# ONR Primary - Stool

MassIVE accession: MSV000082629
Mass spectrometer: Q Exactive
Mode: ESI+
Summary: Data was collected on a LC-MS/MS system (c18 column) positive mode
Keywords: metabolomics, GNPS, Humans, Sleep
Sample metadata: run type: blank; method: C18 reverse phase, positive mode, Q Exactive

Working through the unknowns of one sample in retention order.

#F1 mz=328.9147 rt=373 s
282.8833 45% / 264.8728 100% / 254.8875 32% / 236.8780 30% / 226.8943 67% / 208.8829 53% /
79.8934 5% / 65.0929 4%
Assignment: Reads as inorganic or metal-containing ion. Confidence 0.80.

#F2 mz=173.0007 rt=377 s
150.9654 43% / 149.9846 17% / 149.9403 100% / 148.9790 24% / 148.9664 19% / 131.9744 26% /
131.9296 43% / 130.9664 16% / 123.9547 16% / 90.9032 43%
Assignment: Reads as inorganic or metal-containing ion. Confidence 0.80.

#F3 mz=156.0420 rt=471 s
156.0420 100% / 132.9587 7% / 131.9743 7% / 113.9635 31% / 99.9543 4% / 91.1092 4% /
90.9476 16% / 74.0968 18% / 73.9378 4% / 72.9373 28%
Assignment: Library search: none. Formula: undetermined.

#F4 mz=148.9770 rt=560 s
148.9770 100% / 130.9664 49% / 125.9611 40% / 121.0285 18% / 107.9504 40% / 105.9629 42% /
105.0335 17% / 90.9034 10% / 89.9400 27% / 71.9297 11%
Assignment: Reads as inorganic or metal-containing ion. Confidence 0.80.

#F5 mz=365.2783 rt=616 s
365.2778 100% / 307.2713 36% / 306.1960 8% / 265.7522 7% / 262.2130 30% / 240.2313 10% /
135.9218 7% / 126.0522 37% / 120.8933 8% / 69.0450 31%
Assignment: [M+Na]+ of C19H38N2O3; probably Lauramidopropyl betaine, CCCCCCCCCCCC(=O)NCCC[N+](C)(C)CC(=O)[O-] or a near isomer. Likely class: Carboxylic acids and derivatives. Confidence 0.88.
Fragment ions: 365.2778 C19H38N2NaO3+ precursor; 307.2713 C17H36N2NaO+ (C2H2O2 lost); 262.2130 C15H29NNaO+; 240.2313 C15H30NO+; 126.0522 C4H9NNaO2+; 69.0450 C3H5N2+
Candidates for C19H38N2O3 [M+Na]+, with the chance of each: 0.45 Lauramidopropyl betaine, CCCCCCCCCCCC(=O)NCCC[N+](C)(C)CC(=O)[O-]; 0.55 other

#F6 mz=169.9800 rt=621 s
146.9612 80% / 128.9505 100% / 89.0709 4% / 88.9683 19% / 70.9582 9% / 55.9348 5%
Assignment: Reads as inorganic or metal-containing ion. Confidence 0.80.

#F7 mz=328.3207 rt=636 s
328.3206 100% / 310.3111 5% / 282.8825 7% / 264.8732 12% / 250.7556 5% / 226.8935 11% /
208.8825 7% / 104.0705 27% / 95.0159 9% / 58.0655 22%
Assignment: Ion C20H42NO2+, likely [M+H]+ of C20H41NO2; structure open.

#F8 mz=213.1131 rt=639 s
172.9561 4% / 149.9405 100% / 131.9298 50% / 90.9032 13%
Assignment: Reads as inorganic or metal-containing ion. Confidence 0.80.
